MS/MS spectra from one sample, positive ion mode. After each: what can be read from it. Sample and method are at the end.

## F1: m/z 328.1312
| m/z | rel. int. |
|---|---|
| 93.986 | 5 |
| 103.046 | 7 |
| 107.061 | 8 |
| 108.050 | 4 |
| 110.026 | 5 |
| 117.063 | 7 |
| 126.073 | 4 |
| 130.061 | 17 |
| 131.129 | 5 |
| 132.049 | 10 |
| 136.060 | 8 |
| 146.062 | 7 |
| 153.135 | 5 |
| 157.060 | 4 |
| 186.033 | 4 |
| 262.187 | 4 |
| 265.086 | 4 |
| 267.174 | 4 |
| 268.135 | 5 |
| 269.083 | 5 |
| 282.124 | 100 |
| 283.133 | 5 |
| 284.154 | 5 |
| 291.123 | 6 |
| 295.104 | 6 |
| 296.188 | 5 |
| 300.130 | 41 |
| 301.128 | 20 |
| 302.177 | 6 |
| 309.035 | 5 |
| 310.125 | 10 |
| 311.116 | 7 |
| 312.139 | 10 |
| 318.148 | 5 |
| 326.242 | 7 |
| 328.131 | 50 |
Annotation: Precursor loses CH2O2 to 282.124. Ranked ion formulas (unconfirmed): C17H18N3O4+ (score 0.37, explains 42%). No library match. tR 8.1 min.

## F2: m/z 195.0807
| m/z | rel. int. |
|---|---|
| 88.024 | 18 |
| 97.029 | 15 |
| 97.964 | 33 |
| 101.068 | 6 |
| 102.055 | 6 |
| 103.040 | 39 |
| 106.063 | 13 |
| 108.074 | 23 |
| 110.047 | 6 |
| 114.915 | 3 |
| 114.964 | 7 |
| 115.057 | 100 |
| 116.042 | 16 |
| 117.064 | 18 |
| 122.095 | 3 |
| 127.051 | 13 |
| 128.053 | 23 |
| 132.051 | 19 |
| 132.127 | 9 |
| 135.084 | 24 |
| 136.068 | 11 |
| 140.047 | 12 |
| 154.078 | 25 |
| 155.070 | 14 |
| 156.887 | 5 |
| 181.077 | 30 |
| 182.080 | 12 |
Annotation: Small ions: 102.055 C4H8NO2+. Formula: undetermined. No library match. tR 7.9 min.

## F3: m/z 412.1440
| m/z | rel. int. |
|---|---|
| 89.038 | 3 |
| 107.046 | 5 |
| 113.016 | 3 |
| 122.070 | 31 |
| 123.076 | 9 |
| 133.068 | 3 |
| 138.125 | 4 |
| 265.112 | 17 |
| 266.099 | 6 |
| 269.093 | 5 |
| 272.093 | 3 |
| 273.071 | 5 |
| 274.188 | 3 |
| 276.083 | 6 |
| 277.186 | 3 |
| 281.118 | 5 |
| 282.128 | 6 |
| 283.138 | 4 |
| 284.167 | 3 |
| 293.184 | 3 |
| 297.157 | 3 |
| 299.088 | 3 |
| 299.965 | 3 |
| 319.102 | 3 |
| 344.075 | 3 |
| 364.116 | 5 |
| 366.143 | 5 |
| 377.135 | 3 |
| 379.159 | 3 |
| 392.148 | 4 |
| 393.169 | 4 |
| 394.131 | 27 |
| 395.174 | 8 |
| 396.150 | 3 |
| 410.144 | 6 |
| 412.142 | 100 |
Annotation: Precursor loses H2O to 394.131, C5H8 to 344.075. Formula: undetermined. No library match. tR 7.8 min.

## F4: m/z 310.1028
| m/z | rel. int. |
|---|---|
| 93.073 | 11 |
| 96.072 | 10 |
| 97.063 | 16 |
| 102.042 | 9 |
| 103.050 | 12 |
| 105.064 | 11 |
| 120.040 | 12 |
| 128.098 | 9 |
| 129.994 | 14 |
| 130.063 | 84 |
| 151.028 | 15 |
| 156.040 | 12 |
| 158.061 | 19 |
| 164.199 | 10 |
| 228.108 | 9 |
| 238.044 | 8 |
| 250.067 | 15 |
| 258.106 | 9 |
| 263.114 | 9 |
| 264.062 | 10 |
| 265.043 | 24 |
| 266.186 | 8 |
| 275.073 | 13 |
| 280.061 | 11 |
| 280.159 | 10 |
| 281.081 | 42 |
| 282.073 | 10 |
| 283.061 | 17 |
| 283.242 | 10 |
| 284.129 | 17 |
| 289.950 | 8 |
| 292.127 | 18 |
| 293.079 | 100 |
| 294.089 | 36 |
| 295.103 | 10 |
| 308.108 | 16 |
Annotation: Precursor loses C2H7N to 265.043. Small ions: 105.064 C3H9N2O2+. Formula: undetermined. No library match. tR 8.1 min.

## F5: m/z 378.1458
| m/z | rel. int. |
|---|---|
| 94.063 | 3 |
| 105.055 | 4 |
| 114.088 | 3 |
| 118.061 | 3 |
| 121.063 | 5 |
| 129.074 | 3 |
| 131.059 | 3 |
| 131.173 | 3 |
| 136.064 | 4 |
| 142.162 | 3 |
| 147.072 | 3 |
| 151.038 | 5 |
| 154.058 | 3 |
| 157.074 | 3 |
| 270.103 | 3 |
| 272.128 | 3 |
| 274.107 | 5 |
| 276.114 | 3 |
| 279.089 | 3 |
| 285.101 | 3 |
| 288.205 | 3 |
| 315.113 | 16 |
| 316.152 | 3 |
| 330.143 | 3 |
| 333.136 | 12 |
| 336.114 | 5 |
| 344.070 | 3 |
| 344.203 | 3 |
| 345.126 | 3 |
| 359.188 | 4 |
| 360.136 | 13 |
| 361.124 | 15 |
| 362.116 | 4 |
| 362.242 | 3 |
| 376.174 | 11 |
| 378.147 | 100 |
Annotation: Formula: undetermined. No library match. tR 7.6 min.

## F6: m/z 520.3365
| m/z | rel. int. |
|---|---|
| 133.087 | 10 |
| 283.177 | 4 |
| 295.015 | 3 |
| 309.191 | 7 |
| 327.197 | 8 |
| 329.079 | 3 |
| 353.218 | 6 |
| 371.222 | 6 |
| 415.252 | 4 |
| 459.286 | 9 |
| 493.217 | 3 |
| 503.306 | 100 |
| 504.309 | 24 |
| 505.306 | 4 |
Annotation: Best ion formula, uncertain: C22H50NO12+. This spectrum alone may not be enough to confirm it. Estimated probability 0.58. tR 7.9 min.
Assigned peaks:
503.306: C22H47O12+
415.252: C18H39O10+
327.197: C14H31O8+
133.087: C6H13O3+
Possible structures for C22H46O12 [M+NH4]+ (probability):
44% undecaethylene glycol, OCCOCCOCCOCCOCCOCCOCCOCCOCCOCCOCCO
56% other

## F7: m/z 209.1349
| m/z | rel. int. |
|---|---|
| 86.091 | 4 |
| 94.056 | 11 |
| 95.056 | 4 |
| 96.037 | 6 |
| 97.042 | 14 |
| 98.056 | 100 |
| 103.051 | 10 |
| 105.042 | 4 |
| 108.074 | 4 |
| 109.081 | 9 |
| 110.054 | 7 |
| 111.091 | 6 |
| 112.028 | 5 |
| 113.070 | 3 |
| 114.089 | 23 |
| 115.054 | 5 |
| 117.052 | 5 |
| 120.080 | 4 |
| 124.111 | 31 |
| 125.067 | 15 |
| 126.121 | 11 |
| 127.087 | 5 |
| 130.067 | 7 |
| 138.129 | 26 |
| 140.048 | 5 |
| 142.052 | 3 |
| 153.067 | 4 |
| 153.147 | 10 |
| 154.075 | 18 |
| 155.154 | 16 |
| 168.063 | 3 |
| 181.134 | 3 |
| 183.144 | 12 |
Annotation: Formula: undetermined. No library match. tR 7.7 min.

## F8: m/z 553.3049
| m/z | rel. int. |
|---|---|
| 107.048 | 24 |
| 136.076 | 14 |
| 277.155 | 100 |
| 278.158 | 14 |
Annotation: [2M+H]+ of C15H20N2O3; a weak lead is Cyclo(Tyr-Leu), CC(C)CC1NC(=O)C(Cc2ccc(O)cc2)NC1=O or something close to it. Likely class: Carboxylic acids and derivatives. Another ion of the same compound would help confirm this. Estimated probability 0.51. tR 7.7 min.
Assigned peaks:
136.076: C8H10NO+
107.048: C7H7O+

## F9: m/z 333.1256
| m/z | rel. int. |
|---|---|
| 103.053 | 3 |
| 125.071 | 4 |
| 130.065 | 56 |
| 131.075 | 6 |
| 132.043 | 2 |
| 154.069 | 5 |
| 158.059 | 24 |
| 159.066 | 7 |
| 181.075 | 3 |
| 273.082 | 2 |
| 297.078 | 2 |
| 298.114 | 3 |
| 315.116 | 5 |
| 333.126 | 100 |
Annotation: Small ions: 130.065 C9H8N+. Ranked ion formulas (unconfirmed): C11H22N2NaO8+ (score 0.24, explains 82%); C17H21N2O3S+ (score 0.17, explains 95%). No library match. tR 8.0 min.

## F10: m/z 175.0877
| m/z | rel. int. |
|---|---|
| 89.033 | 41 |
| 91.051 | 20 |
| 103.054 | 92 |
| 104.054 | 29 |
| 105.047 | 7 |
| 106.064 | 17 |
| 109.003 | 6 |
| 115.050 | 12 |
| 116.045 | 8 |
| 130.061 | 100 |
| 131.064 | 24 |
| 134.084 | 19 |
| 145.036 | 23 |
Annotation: Ion C10H11N2O+, likely [M+H]+ of C10H10N2O; structure open. Much of the strong signal is not assigned to this ion. tR 7.9 min.

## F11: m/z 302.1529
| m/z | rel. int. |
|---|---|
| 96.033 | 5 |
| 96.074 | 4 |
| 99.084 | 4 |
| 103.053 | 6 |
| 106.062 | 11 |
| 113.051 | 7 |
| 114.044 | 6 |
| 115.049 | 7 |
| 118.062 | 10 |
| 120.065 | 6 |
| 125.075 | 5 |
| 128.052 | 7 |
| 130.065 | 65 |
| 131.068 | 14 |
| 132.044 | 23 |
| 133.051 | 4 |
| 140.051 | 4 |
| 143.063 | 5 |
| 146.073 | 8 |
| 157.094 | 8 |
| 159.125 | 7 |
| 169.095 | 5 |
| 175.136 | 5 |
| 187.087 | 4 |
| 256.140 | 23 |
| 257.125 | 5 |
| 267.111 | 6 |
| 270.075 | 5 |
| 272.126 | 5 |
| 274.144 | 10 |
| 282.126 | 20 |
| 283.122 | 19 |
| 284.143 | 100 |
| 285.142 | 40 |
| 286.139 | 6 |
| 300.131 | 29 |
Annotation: Small ions: 130.065 C9H8N+, 120.065 C4H10NO3+, 115.049 C4H7N2O2+. Formula: undetermined. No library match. tR 8.0 min.

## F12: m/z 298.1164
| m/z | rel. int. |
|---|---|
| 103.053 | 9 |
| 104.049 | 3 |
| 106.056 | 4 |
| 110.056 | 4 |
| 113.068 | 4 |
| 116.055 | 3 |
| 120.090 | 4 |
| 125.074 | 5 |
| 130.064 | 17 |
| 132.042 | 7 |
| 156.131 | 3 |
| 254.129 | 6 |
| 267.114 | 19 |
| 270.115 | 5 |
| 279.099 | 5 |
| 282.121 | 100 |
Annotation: Formula: undetermined. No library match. tR 7.9 min.

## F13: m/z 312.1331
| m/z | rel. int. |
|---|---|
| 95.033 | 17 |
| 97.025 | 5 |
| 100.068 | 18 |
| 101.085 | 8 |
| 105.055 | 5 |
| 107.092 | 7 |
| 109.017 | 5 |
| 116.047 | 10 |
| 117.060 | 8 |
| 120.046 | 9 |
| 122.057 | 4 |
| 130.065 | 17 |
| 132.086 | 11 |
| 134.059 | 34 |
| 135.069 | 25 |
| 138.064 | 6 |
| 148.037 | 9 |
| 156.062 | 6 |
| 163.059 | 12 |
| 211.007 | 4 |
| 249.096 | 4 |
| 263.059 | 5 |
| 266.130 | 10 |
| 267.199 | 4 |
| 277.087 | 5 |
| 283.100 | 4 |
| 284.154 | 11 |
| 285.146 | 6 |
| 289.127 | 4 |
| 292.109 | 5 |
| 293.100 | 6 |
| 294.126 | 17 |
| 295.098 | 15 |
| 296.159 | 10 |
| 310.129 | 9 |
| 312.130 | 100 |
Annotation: Small ions: 130.065 C9H8N+. Formula: undetermined. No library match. tR 7.8 min.

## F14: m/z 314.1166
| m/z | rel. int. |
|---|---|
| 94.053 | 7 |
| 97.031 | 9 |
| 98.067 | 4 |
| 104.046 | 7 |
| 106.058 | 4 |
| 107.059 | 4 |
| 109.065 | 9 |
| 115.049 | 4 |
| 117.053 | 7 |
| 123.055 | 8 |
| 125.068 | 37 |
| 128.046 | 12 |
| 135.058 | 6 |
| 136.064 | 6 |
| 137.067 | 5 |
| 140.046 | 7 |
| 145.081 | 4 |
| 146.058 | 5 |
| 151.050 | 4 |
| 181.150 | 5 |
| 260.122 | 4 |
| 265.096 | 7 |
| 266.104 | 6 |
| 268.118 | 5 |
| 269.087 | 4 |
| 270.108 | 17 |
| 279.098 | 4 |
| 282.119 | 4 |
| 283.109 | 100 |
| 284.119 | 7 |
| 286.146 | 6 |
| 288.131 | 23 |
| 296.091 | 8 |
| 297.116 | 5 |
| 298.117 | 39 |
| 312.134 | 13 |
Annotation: Small ions: 117.053 C5H9O3+, 109.065 C7H9O+. Formula: undetermined. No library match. tR 7.5 min.

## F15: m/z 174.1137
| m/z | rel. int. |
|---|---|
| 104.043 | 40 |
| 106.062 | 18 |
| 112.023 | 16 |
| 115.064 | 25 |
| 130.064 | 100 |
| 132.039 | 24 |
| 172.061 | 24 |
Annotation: Ion C8H16NO3+, likely [M+H]+ of C8H15NO3; structure open. tR 8.0 min.

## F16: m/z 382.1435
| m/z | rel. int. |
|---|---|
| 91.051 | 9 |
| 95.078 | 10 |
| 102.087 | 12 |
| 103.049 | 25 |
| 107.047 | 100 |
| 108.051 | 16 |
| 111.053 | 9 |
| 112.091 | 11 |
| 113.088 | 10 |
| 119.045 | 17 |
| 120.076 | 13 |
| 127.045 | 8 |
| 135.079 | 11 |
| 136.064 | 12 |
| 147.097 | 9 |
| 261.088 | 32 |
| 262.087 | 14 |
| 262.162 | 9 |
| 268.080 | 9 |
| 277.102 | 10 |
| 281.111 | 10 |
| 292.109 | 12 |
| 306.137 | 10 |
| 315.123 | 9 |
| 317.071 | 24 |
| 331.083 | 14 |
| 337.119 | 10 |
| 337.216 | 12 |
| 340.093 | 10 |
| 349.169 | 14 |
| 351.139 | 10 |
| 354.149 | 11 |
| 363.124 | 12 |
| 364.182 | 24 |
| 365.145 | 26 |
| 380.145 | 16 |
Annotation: Precursor loses CH3NO to 337.119. Small ions: 103.049 C3H7N2O2+. Formula: undetermined. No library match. tR 7.6 min.

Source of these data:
Mass spectrometer: micrOTOF-Q II
Preparation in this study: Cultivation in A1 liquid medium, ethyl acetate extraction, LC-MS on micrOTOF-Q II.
Run type: medium control
Extract: ethyl acetate
Medium: A1 liquid medium
Method: micrOTOF-Q II
Material: bacterial culture extract
Data set: Marine Bacteria from Sao / Brazil
